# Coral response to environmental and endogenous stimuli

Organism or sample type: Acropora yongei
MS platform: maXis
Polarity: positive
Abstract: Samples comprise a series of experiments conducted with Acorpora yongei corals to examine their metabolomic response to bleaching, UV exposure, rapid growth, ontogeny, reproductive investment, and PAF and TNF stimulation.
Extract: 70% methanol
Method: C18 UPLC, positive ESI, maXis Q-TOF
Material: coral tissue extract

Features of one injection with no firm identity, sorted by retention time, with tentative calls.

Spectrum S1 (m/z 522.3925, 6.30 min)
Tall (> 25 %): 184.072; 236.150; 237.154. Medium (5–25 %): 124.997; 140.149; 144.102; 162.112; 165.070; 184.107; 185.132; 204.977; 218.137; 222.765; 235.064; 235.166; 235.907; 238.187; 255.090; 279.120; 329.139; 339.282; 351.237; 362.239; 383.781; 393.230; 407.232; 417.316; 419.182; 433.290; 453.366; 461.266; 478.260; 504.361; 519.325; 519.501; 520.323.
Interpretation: Best ion formula, uncertain: C27H57NO6P+.

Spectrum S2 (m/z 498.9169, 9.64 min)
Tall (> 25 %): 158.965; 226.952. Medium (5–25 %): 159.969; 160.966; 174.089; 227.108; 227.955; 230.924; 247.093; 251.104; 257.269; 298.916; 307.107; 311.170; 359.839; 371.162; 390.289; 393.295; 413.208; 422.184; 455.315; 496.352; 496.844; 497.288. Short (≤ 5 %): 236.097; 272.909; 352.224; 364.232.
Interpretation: Reads as inorganic or metal-containing ion. A better scan would help confirm this.

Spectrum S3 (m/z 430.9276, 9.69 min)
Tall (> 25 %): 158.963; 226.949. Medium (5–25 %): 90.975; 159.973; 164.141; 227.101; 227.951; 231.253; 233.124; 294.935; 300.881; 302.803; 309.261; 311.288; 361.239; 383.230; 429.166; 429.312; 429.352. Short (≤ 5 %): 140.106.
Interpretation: Reads as inorganic or metal-containing ion.

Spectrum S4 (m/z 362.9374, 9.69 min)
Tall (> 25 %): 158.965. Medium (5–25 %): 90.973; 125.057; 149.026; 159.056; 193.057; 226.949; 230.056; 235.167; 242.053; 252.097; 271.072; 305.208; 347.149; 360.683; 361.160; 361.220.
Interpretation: Reads as inorganic or metal-containing ion. A better scan would help confirm this.

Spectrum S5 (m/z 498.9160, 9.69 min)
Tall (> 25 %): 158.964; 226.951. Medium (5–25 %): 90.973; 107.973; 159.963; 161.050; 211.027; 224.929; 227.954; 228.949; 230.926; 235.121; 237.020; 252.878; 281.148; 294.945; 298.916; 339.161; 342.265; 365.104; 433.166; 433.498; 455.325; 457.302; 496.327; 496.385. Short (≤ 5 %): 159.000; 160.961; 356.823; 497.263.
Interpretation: Reads as inorganic or metal-containing ion. A better scan would help confirm this.

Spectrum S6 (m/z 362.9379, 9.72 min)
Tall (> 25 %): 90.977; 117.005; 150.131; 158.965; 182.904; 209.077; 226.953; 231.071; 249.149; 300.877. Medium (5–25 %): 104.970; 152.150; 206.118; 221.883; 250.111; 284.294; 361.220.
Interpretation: Reads as inorganic or metal-containing ion. A better scan would help confirm this.

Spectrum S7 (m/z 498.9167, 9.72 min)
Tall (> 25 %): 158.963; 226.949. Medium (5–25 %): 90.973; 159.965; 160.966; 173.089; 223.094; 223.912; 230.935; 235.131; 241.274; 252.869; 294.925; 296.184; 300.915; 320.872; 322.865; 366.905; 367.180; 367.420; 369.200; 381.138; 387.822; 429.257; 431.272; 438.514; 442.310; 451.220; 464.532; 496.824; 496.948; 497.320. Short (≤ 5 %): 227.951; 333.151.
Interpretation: Reads as inorganic or metal-containing ion. A better scan would help confirm this.

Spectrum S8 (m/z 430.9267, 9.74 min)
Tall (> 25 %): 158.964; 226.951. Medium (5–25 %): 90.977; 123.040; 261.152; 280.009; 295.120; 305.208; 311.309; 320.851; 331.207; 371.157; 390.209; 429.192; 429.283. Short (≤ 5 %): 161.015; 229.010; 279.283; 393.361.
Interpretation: Reads as inorganic or metal-containing ion.

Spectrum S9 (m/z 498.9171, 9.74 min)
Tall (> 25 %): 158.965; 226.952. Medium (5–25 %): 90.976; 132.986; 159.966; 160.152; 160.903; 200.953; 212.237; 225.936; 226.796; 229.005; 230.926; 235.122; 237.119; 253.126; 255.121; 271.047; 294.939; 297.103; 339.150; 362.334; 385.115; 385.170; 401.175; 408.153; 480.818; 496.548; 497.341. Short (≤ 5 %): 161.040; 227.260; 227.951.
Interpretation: Reads as inorganic or metal-containing ion. A better scan would help confirm this.

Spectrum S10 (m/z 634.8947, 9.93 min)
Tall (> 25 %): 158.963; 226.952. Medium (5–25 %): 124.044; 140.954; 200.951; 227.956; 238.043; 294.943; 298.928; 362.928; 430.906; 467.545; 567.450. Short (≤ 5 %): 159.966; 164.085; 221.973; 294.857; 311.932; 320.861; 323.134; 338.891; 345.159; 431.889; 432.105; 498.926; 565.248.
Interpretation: Reads as inorganic or metal-containing ion. A better scan would help confirm this.

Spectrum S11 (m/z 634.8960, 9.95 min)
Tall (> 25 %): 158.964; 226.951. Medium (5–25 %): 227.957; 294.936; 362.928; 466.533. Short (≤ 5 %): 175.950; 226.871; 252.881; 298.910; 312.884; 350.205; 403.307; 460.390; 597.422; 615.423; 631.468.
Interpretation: Reads as inorganic or metal-containing ion. A better scan would help confirm this.

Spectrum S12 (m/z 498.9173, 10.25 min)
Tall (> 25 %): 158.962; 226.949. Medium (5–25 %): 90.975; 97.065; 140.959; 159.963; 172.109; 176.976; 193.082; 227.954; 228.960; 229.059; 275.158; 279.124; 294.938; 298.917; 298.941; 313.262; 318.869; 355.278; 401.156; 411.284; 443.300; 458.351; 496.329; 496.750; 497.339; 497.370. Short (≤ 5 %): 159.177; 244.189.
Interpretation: Reads as inorganic or metal-containing ion. A better scan would help confirm this.

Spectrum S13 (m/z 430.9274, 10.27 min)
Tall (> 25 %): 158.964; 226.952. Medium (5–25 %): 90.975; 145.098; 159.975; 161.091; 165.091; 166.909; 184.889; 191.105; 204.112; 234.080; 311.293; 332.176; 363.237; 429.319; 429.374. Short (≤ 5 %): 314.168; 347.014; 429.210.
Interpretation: Reads as inorganic or metal-containing ion.

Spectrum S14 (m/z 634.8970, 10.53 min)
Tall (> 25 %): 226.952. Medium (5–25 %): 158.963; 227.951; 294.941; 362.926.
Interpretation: Reads as inorganic or metal-containing ion.

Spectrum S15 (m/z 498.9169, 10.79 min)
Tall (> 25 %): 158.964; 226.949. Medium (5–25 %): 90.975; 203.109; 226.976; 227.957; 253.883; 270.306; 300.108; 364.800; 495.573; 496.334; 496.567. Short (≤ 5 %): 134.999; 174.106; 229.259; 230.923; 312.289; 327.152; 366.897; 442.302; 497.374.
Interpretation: Reads as inorganic or metal-containing ion.

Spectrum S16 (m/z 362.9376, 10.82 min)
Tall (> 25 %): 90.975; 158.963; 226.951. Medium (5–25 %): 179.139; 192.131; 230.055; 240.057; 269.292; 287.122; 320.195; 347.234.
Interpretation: Reads as inorganic or metal-containing ion.
